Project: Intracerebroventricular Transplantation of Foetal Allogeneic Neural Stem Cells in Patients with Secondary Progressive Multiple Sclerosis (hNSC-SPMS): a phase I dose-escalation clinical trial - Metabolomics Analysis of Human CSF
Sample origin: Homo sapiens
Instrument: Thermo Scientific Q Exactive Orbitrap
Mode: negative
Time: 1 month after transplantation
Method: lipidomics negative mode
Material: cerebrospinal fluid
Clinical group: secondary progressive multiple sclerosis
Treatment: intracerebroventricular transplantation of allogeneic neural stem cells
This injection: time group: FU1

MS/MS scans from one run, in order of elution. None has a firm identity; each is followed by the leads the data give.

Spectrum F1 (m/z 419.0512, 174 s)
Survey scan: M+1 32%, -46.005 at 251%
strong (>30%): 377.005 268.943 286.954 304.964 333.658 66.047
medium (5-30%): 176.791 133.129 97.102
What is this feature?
Reads as inorganic or metal-containing ion.

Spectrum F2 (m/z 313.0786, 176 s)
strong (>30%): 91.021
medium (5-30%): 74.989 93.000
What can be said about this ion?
Formula candidates: C14H18ClN2O2S- (94% of fragment height). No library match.

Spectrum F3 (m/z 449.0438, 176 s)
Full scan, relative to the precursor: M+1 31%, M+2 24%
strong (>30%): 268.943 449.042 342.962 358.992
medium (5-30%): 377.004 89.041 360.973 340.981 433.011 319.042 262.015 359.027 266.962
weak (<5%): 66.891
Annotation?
Reads as inorganic or metal-containing ion. This scan alone may not settle the call.

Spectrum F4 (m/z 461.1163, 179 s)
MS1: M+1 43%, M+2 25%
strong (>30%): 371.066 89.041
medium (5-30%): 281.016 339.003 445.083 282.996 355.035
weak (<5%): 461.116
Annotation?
Formula candidates: C25H19ClFN4O2- (88% of fragment height). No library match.

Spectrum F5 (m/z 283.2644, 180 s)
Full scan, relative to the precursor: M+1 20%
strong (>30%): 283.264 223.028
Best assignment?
Best ion formula, uncertain: C18H35O2-.

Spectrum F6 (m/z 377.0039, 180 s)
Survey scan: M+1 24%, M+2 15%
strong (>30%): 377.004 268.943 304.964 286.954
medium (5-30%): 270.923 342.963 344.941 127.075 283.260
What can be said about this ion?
Reads as inorganic or metal-containing ion.

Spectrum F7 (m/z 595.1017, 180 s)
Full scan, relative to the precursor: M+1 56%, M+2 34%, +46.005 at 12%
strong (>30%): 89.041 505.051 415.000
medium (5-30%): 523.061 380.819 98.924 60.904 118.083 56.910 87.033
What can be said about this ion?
Formula: undetermined. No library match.

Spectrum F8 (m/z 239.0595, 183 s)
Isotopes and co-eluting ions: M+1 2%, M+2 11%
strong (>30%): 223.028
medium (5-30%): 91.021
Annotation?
Formula candidates: C11H12ClN2O2- (92% of fragment height). The first would be C11H13ClN2O2 as [M-H]-. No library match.

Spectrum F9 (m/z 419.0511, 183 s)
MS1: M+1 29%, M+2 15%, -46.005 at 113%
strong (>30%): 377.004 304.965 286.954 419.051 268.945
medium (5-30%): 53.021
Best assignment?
Reads as inorganic or metal-containing ion.

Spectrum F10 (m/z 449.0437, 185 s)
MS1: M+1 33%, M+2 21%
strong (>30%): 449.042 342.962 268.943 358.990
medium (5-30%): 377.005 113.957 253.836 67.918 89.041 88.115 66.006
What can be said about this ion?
Reads as inorganic or metal-containing ion. This scan alone may not settle the call.

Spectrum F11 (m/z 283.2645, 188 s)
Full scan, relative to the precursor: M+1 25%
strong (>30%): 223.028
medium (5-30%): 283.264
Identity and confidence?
Best ion formula, uncertain: C18H35O2-. Much of the strong signal is not assigned to this ion.

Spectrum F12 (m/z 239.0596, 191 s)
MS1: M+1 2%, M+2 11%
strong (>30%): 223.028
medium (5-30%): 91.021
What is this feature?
Formula candidates: C11H12ClN2O2- (65% of fragment height). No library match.

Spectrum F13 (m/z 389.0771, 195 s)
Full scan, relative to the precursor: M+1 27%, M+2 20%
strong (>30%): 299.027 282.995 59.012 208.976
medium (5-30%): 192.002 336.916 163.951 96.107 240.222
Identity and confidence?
Formula candidates: C13H17N4O8S- (73% of fragment height). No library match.

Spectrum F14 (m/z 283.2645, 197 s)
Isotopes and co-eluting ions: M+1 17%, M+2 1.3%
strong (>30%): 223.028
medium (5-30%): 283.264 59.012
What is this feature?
Best ion formula, uncertain: C18H35O2-. Much of the strong signal is not assigned to this ion.

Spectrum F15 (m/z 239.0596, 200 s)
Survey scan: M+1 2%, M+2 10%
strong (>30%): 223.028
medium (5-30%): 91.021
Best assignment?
Formula candidates: C8H15O6S- (62% of fragment height). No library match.

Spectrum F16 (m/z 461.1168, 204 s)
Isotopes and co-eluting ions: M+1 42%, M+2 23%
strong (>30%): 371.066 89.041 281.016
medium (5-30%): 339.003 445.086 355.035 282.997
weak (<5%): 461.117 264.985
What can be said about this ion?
Formula: undetermined. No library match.

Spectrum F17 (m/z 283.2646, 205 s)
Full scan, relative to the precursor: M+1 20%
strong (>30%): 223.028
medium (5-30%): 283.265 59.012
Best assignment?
Best ion formula, uncertain: C18H35O2-. Much of the strong signal is not assigned to this ion.

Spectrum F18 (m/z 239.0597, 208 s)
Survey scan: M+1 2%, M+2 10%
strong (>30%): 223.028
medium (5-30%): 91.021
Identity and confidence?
Formula candidates: C8H15O6S- (65% of fragment height); C11H12ClN2O2- (74% of fragment height). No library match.

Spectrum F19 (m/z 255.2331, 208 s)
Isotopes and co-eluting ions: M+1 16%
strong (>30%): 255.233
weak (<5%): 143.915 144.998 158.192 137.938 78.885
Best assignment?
Best ion formula, uncertain: C16H31O2-.

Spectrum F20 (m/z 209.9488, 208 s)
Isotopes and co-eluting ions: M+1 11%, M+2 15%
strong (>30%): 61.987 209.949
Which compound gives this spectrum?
Reads as inorganic or metal-containing ion.

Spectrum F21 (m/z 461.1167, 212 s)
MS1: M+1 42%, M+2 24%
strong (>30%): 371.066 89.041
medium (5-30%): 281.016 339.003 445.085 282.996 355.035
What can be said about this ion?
Formula: undetermined. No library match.

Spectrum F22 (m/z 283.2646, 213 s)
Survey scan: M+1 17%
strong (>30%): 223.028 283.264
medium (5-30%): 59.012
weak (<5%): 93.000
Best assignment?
Best ion formula, uncertain: C18H35O2-. Much of the strong signal is not assigned to this ion.

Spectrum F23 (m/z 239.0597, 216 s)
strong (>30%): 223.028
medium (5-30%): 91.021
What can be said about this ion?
Formula candidates: C11H12ClN2O2- (74% of fragment height); C8H15O6S- (65% of fragment height). The first would be C11H13ClN2O2 as [M-H]-. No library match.

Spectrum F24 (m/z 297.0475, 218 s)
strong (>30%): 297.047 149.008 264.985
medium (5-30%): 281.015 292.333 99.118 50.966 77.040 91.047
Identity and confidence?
By mass alone: 77.040 C6H5-. Formula: undetermined. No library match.

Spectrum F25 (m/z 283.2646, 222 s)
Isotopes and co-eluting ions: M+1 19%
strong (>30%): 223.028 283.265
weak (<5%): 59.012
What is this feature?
Best ion formula, uncertain: C18H35O2-. Much of the strong signal is not assigned to this ion.
